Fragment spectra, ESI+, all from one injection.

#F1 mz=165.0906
**Dominant** 121.064 [C8H9O+ loss of C2H4O],139.075 [C8H11O2+ loss of C2H2],144.001,149.059 [C9H9O2+ loss of CH4]
**Major** 107.048 [C7H7O+ loss of C3H6O],107.085 [C8H11+ loss of C2H2O2],121.101 [C9H13+ loss of CO2],125.059 [C7H9O2+ loss of C3H4],135.080 [C9H11O+ loss of CH2O],143.966,149.096
**Minor** 93.069 [C7H9+ loss of C3H4O2],97.065 [C6H9O+ loss of C4H4O],99.044 [C5H7O2+ loss of C5H6],109.065 [C7H9O+ loss of C3H4O],123.081 [C8H11O+ loss of C2H2O],125.095,139.039
Ion formula C10H13O2+; adduct and structure open. Estimated probability 0.97. It comes off at 0.9 min.

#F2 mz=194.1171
**Dominant** 194.116 [C11H16NO2+ (precursor)]
**Minor** 176.106 [C11H14NO+ loss of H2O]
**Trace** 72.080 [C4H10N+],134.095 [C9H12N+ loss of C2H4O2],135.043 [C8H7O2+ loss of C3H9N],136.075 [C8H10NO+ loss of C3H6O],148.075 [C9H10NO+ loss of C2H6O],148.112 [C10H14N+ loss of CH2O2],149.059 [C9H9O2+ loss of C2H7N],150.090 [C9H12NO+ loss of C2H4O],152.069,162.091 [C10H12NO+ loss of CH4O],166.049,166.085 [C9H12NO2+ loss of C2H4],170.972,176.033,176.069,176.142
Likely formula C11H15NO2 ([M+H]+, ion C11H16NO2+). Estimated probability 0.77. It comes off at 0.9 min.

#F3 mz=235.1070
**Dominant** 235.106 [C12H15N2O3+ (precursor)]
**Major** 151.038 [C8H7O3+ loss of C4H8N2]
**Minor** 111.053
**Trace** 175.111,175.148,179.106 [C11H15O2+ loss of CN2O],189.090,207.052,217.158
Likely formula C12H14N2O3 ([M+H]+, ion C12H15N2O3+). A better scan would help confirm this. Estimated probability 0.80. It comes off at 1.0 min.

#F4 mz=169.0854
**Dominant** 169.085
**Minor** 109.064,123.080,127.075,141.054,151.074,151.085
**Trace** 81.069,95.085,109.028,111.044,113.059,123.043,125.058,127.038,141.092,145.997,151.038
Neutral losses: H2O to 151.074, C2H4 to 141.054, CH2O2 to 123.080, C2H4O2 to 109.064. Candidate ion formulas, none certain: C9H13O3+ (51% of fragment height). Top candidate: [M+H]+ of C9H12O3. Under C9H13O3+: assigned ions: 151.074 C9H11O2+, 141.054 C7H9O3+, 127.075 C7H11O2+, 127.038 C6H7O3+, 125.058 C7H9O2+, 123.080 C8H11O+, 123.043 C7H7O2+, 113.059 C6H9O2+, 111.044 C6H7O2+, 109.064 C7H9O+, 109.028 C6H5O2+, 95.085 C7H11+, 81.069 C6H9+. It comes off at 1.0 min.

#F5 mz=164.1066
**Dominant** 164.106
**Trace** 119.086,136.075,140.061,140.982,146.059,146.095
Likely formula C10H13NO ([M+H]+, ion C10H14NO+). It comes off at 1.0 min.

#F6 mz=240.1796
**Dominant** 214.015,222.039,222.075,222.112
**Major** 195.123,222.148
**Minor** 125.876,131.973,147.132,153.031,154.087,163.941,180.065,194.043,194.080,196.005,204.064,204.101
Ion formula C10H26NO5+; adduct and structure open. A better scan would help confirm this. It comes off at 1.1 min.

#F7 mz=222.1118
**Dominant** 222.111 [C12H16NO3+ (precursor)]
**Minor** 204.101 [C12H14NO2+ loss of H2O]
**Trace** 135.079,153.058,162.090 [C10H12NO+ loss of C2H4O2],164.068,164.106 [C10H14NO+ loss of C2H2O2],176.106 [C11H14NO+ loss of CH2O2],176.958,178.047,178.086 [C10H12NO2+ loss of C2H4O],185.024,194.043,194.079 [C10H12NO3+ loss of C2H4],204.028,204.064,204.136,214.182
Likely formula C12H15NO3 ([M+H]+, ion C12H16NO3+). A better scan would help confirm this. Estimated probability 0.86. It comes off at 1.2 min.

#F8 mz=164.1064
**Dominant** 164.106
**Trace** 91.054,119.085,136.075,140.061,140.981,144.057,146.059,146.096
Likely formula C10H13NO ([M+H]+, ion C10H14NO+). It comes off at 1.3 min.

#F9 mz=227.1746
**Dominant** 227.174 [C12H23N2O2+ (precursor)]
**Major** 100.111 [C6H14N+],209.164 [C12H21N2O+ loss of H2O]
**Trace** 209.128
Likely formula C12H22N2O2 ([M+H]+, ion C12H23N2O2+). A better scan would help confirm this. Estimated probability 0.76. It comes off at 1.3 min.

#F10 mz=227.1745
**Dominant** 227.175 [C12H23N2O2+ (precursor)]
**Major** 100.111 [C6H14N+],209.164 [C12H21N2O+ loss of H2O]
**Trace** 209.128
Likely formula C12H22N2O2 ([M+H]+, ion C12H23N2O2+). A better scan would help confirm this. Estimated probability 0.79. It comes off at 1.4 min.

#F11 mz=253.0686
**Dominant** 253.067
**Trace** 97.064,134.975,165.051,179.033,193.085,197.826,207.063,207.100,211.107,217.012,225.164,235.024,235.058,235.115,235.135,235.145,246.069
Neutral losses: H2O to 235.058, CH2O2 to 207.063. Low-mass fragments fit 97.064 C6H9O+. It comes off at 1.4 min.

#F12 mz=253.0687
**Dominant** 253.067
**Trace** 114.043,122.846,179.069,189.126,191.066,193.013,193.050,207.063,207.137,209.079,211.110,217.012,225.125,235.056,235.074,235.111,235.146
Neutral losses: CO2 to 209.079, CH2O2 to 207.063, C2H2O3 to 179.069. It comes off at 1.4 min.

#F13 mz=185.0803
**Dominant** 167.070 [C9H11O3+ loss of H2O],185.080 [C9H13O4+ (precursor)]
**Major** 125.059 [C7H9O2+ loss of C2H4O2],139.075 [C8H11O2+ loss of CH2O2]
**Minor** 97.064 [C6H9O+ loss of C3H4O3],111.043 [C6H7O2+ loss of C3H6O2],121.064 [C8H9O+ loss of CH2O2 + H2O],125.022 [C6H5O3+ loss of C3H8O],129.069,139.037,141.053 [C7H9O3+ loss of C2H4O],141.069,149.059 [C9H9O2+ loss of 2 H2O],153.054 [C8H9O3+ loss of CH4O],157.064,157.100,167.105
**Trace** 125.096
Likely formula C9H12O4 ([M+H]+, ion C9H13O4+). Estimated probability 0.85. It comes off at 1.5 min.

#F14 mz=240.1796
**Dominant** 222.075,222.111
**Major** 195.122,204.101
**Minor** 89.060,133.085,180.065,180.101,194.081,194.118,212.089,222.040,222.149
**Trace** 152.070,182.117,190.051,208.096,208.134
Ion formula C10H26NO5+; adduct and structure open. A better scan would help confirm this. It comes off at 1.5 min.

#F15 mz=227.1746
**Dominant** 227.175 [C12H23N2O2+ (precursor)]
**Major** 100.112 [C6H14N+],209.164 [C12H21N2O+ loss of H2O]
**Trace** 209.128
[M+H]+ of C12H22N2O2; best candidate, uncertain: 1,8-diazacyclotetradecane-2,7-dione, O=C1CCCCC(=O)NCCCCCCN1. Estimated probability 0.63. It comes off at 1.5 min.
Possible structures for C12H22N2O2 [M+H]+ (probability): 1,8-diazacyclotetradecane-2,7-dione, O=C1CCCCC(=O)NCCCCCCN1, p=0.63; other, p=0.37

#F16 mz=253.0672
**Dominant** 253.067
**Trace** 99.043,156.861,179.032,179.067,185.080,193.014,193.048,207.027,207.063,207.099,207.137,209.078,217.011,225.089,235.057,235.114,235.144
Likely formula C10H14O6 ([M+Na]+, ion C10H14NaO6+). It comes off at 1.6 min.

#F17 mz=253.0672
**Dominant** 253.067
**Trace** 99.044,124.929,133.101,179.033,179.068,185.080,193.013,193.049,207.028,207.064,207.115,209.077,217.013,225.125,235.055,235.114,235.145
Likely formula C10H14O6 ([M+Na]+, ion C10H14NaO6+). It comes off at 1.6 min.

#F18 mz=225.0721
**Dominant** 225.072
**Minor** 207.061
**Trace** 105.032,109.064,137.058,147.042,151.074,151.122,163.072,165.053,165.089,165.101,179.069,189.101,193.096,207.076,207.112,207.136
Ion formula C9H14NaO5+; adduct and structure open. A better scan would help confirm this. It comes off at 1.7 min.

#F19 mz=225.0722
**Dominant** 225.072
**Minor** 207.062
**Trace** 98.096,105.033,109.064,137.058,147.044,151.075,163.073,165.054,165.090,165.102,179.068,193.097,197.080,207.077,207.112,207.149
Likely formula C9H14O5 ([M+Na]+, ion C9H14NaO5+). It comes off at 1.7 min.

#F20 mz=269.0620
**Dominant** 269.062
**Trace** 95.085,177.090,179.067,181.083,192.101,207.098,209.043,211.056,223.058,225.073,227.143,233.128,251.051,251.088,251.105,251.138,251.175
Ion formula probably C10H14NaO7+. It comes off at 1.8 min.

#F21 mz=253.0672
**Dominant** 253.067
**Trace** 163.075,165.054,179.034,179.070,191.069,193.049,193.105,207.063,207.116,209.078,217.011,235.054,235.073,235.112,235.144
Likely formula C10H14O6 ([M+Na]+, ion C10H14NaO6+). It comes off at 1.8 min.

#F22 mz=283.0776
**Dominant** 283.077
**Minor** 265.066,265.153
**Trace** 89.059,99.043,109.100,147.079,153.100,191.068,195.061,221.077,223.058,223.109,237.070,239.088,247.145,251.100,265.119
Ion formula C11H16NaO7+; adduct and structure open. It comes off at 1.8 min.

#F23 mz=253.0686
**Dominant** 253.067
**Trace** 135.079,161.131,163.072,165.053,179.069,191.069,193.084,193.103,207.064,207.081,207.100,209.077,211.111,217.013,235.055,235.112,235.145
Likely formula C10H14O6 ([M+Na]+, ion C10H14NaO6+). It comes off at 1.9 min.

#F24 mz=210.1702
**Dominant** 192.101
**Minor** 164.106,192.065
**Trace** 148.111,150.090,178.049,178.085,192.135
Unassigned. It comes off at 1.9 min.

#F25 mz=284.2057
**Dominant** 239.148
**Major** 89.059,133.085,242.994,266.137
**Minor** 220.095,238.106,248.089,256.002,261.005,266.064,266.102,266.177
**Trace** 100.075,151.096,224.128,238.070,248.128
Likely formula C12H26O6 ([M+NH4]+, ion C12H30NO6+). It comes off at 2.1 min.

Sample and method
Source given for the study: environmental samples
Mass spectrometer: LTQ Orbitrap Elite
Sample metadata: material: sea spray aerosol on filter
Title: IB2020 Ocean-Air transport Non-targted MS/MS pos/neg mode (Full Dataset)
